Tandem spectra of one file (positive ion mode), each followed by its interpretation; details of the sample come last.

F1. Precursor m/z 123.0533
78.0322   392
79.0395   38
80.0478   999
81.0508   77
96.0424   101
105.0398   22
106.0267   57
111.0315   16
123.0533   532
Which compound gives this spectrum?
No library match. Tentative formulas, best first: C4H8N2NaO+ (score 0.14, explains 86%). Precursor loses HCN to 96.0424, HNCO to 80.0478, CH3NO to 78.0322. It comes off at 19 s.

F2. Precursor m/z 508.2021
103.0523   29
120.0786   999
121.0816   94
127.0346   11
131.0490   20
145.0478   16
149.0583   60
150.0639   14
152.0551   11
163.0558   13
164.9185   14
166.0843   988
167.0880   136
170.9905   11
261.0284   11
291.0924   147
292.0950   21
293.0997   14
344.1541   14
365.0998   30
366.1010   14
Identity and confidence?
Best ion formula, uncertain: C21H34NO13+. Another ion of the same compound would help confirm this. Estimated probability 0.77. It comes off at 30 s.
Peak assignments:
- m/z 166.0843 C9H12NO2+
- m/z 149.0583 C9H9O2+
- m/z 120.0786 C8H10N+

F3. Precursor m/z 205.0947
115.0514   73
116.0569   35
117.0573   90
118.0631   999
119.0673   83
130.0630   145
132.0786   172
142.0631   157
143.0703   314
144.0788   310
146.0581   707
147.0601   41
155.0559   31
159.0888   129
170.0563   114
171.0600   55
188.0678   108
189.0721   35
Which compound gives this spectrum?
Likely Tryptophan, NC(Cc1c[nH]c2ccccc12)C(=O)O (C11H12N2O2, [M+H]+). Estimated probability 0.72. It comes off at 54 s.
Candidates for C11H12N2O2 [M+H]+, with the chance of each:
- Tryptophan, NC(Cc1c[nH]c2ccccc12)C(=O)O: 72%
- something else: 28%
Peak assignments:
- m/z 188.0678 C11H10NO2+
- m/z 159.0888 C10H11N2+ tryptophan immonium
- m/z 146.0581 C9H8NO+
- m/z 144.0788 C10H10N+
- m/z 142.0631 C10H8N+
- m/z 132.0786 C9H10N+
- m/z 130.0630 C9H8N+ indolylmethyl (quinolinium)
- m/z 118.0631 C8H8N+
- m/z 115.0514 C9H7+

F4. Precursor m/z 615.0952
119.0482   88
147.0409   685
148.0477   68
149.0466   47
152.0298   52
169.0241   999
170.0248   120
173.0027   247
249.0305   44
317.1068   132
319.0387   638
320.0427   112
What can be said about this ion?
[2M+Na]+ of C13H12O8; best candidate, uncertain: Coutaric acid, O=C(C=Cc1ccc(O)cc1)OC(C(=O)O)C(O)C(=O)O. Another ion of the same compound would help confirm this. Estimated probability 0.69. It comes off at 89 s.
Peak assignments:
- m/z 173.0027 C4H6NaO6+
- m/z 169.0241 C9H6NaO2+
- m/z 119.0482 C8H7O+

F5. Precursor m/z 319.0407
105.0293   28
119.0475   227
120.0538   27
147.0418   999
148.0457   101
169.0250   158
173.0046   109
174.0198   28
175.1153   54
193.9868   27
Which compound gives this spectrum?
Likely Coutaric acid, O=C(C=Cc1ccc(O)cc1)OC(C(=O)O)C(O)C(=O)O (C13H12O8, [M+Na]+). Estimated probability 0.74. It comes off at 90 s.
Candidates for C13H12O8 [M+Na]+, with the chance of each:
- Coutaric acid, O=C(C=Cc1ccc(O)cc1)OC(C(=O)O)C(O)C(=O)O: 74%
- O=C(C=Cc1ccc(O)cc1)OC(=O)C(O)C(O)C(=O)O: 3%
- something else: 23%
Peak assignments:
- m/z 147.0418 C9H7O2+ coumaroyl acylium
- m/z 119.0475 C8H7O+

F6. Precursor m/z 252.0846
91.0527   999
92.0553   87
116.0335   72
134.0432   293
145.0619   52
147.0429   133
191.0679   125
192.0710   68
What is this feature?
Likely Phenylacetylaspartic acid, O=C(O)CC(NC(=O)Cc1ccccc1)C(=O)O (C12H13NO5, [M+H]+). Estimated probability 0.76. It comes off at 133 s.
Candidates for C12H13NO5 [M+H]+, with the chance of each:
- Phenylacetylaspartic acid, O=C(O)CC(NC(=O)Cc1ccccc1)C(=O)O: 76%
- something else: 24%
Peak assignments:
- m/z 191.0679 C11H11O3+
- m/z 147.0429 C9H7O2+
- m/z 145.0619 C10H9O+
- m/z 134.0432 C4H8NO4+
- m/z 116.0335 C4H6NO3+
- m/z 91.0527 C7H7+ benzyl/tropylium

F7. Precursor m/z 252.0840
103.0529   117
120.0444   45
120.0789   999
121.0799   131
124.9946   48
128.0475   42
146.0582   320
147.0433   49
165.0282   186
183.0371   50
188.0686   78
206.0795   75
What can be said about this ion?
[M+H]+ of C12H13NO5; best candidate, uncertain: n-carboxyacetyl-d-phenylalanine, O=C(O)CC(=O)NC(Cc1ccccc1)C(=O)O. Estimated probability 0.50. It comes off at 192 s.
Candidates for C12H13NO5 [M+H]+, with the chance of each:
- n-carboxyacetyl-d-phenylalanine, O=C(O)CC(=O)NC(Cc1ccccc1)C(=O)O: 50%
- something else: 50%
Peak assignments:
- m/z 206.0795 C11H12NO3+
- m/z 188.0686 C11H10NO2+
- m/z 147.0433 C9H7O2+
- m/z 146.0582 C9H8NO+
- m/z 128.0475 C9H6N+
- m/z 120.0789 C8H10N+
- m/z 120.0444 C7H6NO+
- m/z 103.0529 C8H7+

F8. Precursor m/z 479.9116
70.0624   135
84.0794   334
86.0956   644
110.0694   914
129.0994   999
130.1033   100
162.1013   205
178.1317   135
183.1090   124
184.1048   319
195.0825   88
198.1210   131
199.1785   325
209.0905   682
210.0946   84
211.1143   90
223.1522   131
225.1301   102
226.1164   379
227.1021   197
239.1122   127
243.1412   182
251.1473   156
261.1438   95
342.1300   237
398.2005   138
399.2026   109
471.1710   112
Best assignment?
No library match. No confident formula. Small ions: 86.0956 C5H12N+, 84.0794 C5H10N+. It comes off at 196 s.

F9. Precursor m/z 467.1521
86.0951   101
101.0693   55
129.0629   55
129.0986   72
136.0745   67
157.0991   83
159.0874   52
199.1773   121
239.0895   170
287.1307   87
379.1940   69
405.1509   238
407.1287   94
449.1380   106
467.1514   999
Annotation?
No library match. Tentative formulas, best first: C18H23N6O9+ (score 0.34, explains 94%); C18H28KN4O8+ (score 0.10, explains 94%). Precursor loses H2O to 449.1380, C2H4O2 to 407.1287. Small ions: 101.0693 C4H9N2O+, 86.0951 C5H12N+. It comes off at 205 s.

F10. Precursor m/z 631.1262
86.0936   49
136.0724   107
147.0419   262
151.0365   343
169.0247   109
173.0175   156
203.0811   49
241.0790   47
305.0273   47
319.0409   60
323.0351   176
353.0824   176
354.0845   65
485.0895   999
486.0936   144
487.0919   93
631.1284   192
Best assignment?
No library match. Tentative formulas, best first: C27H28NaO16+ (score 0.50, explains 96%). It comes off at 207 s.

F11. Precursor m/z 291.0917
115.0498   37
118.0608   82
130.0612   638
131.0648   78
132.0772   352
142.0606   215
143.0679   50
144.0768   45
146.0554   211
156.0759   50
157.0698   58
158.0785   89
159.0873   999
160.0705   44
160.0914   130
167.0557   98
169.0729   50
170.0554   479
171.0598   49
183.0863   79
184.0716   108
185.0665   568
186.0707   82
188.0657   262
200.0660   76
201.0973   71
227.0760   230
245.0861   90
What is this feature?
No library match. Tentative formulas, best first: C9H15N4O7+ (score 0.10, explains 93%). It comes off at 212 s.

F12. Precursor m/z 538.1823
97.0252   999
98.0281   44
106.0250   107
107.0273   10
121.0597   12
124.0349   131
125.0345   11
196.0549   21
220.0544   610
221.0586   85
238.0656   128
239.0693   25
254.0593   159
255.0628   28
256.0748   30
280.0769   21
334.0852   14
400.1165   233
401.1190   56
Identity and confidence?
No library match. Tentative formulas, best first: C30H29NNaO7+ (score 0.10, explains 95%). It comes off at 216 s.

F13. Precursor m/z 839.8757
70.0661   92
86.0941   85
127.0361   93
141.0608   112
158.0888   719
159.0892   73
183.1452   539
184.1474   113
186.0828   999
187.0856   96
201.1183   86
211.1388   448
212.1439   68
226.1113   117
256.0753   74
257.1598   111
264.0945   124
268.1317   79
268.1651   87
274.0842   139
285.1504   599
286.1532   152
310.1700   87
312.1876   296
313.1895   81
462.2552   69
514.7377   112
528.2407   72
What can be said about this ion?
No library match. No confident formula. Small ions: 86.0941 C5H12N+, 70.0661 C4H8N+. It comes off at 219 s.

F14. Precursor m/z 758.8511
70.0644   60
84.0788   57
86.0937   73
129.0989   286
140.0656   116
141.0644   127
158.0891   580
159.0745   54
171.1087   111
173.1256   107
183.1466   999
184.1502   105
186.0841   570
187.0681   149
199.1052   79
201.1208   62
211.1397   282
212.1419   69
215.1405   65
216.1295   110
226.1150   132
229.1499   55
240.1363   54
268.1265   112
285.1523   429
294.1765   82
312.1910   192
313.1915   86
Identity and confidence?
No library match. No confident formula. Small ions: 84.0788 C5H10N+, 70.0644 C4H8N+. It comes off at 222 s.

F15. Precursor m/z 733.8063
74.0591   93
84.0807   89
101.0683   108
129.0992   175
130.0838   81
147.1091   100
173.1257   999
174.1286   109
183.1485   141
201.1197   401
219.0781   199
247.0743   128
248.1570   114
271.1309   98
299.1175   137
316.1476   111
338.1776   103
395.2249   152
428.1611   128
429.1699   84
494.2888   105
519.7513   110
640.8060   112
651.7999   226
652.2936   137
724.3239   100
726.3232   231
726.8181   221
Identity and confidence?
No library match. No confident formula. Small ions: 101.0683 C4H9N2O+, 84.0807 C5H10N+, 74.0591 C3H8NO+. It comes off at 223 s.

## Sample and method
Source given for the study: food metagenome
Mass spectrometer: maXis
Material: ready-to-use supplementary food
Method: C18 RP-UHPLC maXis positive
Extract: methanol
Data set: Peanut powders and RUSF
Tags: food
Repository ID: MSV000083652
